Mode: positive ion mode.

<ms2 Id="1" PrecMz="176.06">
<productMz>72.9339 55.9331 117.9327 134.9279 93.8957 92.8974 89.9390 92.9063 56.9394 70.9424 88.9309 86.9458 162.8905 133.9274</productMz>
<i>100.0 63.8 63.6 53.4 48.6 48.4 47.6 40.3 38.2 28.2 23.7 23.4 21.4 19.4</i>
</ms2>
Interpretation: Likely inorganic or metal-containing ion. (p = 0.80). Eluted at 1192 s.

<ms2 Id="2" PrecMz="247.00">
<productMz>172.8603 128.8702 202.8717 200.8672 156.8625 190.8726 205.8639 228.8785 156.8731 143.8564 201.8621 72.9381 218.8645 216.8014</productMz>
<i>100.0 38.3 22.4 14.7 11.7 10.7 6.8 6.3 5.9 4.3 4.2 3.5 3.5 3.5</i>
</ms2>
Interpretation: Likely inorganic or metal-containing ion. (p = 0.80). Eluted at 1191 s.

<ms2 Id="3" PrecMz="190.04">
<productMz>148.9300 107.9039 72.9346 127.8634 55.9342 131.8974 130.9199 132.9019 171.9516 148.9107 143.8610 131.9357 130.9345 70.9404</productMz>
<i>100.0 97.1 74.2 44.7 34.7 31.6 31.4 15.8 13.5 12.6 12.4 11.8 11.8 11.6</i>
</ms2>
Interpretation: Likely inorganic or metal-containing ion. (p = 0.80). Eluted at 1192 s.

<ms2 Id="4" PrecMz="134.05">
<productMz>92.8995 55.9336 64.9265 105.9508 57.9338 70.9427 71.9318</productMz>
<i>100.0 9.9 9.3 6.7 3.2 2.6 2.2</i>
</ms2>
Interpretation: Likely inorganic or metal-containing ion. (p = 0.80). Eluted at 1192 s.

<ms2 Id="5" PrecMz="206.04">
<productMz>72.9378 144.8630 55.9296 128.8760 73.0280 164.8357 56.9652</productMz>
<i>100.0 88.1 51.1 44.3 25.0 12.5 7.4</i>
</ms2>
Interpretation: Likely inorganic or metal-containing ion. (p = 0.80). Eluted at 1192 s.

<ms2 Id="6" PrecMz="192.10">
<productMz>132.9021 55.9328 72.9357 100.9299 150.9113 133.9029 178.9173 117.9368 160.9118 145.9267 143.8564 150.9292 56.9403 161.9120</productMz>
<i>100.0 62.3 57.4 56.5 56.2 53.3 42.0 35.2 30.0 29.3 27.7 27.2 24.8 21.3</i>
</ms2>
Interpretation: Likely inorganic or metal-containing ion. (p = 0.80). Eluted at 1192 s.

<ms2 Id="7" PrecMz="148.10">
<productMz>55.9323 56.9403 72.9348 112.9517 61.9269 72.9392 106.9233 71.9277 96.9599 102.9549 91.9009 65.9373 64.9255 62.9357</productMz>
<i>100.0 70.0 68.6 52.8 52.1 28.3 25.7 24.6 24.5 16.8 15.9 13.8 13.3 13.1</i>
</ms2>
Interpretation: Likely inorganic or metal-containing ion. (p = 0.80). Eluted at 1192 s.

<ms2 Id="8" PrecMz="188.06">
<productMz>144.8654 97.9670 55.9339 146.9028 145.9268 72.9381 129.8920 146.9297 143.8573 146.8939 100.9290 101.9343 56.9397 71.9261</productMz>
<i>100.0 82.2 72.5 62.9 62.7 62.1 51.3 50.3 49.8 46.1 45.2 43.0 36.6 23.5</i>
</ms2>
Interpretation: Likely inorganic or metal-containing ion. (p = 0.80). Eluted at 1192 s.

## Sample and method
Species: Mus musculus
Mass spectrometer: ABI Sciex 5600 TripleTOF
Run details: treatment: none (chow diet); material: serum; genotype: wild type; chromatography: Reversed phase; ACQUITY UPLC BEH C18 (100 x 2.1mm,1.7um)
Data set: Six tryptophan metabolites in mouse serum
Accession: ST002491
